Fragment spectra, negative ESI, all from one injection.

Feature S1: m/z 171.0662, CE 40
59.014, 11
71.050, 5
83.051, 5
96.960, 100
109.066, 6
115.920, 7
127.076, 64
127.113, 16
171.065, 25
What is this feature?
Composition C8H11O4-; not identified further. The spectrum may be mixed. RT = 6.1 min

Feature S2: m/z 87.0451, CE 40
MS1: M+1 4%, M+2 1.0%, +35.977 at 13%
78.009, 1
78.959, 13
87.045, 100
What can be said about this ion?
Composition C4H7O2-; not identified further. Another ion of the same compound would help confirm this. RT = 6.1 min

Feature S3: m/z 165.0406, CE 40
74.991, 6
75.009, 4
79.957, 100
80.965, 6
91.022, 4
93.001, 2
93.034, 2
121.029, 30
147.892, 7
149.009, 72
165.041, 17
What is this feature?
Tentative composition C5H9O6-. Another ion of the same compound would help confirm this. The spectrum may be mixed. RT = 6.1 min

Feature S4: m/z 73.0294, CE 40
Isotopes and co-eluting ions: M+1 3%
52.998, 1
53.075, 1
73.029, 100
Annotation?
Composition C3H5O2-; not identified further. Possibly formed in the source. RT = 6.1 min

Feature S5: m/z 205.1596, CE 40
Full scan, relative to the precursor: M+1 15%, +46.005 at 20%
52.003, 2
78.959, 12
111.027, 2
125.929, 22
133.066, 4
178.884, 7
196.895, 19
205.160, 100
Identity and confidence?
Tentative composition C14H21O-. The call may need more than this one scan. RT = 6.1 min

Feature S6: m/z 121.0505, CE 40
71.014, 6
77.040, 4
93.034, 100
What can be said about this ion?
Composition C4H9O4-; not identified further. Another ion of the same compound would help confirm this. The spectrum may be mixed. RT = 6.1 min

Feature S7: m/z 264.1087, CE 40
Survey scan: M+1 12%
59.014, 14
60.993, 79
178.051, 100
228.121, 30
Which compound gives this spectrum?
Tentative composition C10H18NO7-. Estimated probability 0.57. RT = 6.1 min.
Fragment ions: 59.014 C2H3O2-; 60.993 CHO3-; 178.051 C9H8NO3- loss of CH10O4

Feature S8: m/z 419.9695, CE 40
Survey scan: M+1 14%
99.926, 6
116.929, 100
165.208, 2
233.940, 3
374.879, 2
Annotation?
Likely inorganic or metal-containing ion. Estimated probability 0.65. RT = 6.1 min

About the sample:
Acquired on: Thermo Q Exactive HF-X Orbitrap
Preparation in this study: Tissue (10 mg) extracted in 80% methanol with heavy-labelled internal standards; HILIC ZIC-pHILIC pH 9; Q Exactive HF-X, positive/negative polarity switching, full MS; pooled QC injected regularly.
Sample: method: data-dependent MS/MS, negative mode; run type: pooled QC; material: Brain; chromatography: HILIC; SeQuant ZIC- pHILIC (150 x 2.1mm,5um)
Project: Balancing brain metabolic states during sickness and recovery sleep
